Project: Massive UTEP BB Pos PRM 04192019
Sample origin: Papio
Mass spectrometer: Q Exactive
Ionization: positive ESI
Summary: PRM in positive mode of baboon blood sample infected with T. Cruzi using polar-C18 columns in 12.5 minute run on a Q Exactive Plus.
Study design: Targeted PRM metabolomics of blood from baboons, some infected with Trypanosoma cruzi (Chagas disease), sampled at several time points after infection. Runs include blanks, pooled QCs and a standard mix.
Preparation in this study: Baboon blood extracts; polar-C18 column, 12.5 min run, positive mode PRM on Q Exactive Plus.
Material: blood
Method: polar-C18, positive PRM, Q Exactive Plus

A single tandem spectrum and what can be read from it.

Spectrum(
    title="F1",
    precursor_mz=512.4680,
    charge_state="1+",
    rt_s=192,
    peakList={70.0657: (335, "C4H8N+"), 72.0813: (461, "C4H10N+"), 84.0448: (112, "C4H6NO+"), 86.0968: (1000, "C5H12N+"), 87.1001: 130, 102.0551: (128, "C4H8NO2+"), 104.1070: (292, "C5H14NO+"), 120.0808: (721, "C8H10N+"), 121.0842: 201, 129.1020: 143, 130.0651: (155, "C9H8N+"), 175.0863: 130, 184.0734: 250, 235.1073: 666, 236.1110: 324, 263.1028: 272, 264.1047: 166, 445.2510: 107}
)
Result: Best ion formula, uncertain: C31H62NO4+. This spectrum alone may not be enough to confirm it. (p = 0.69)
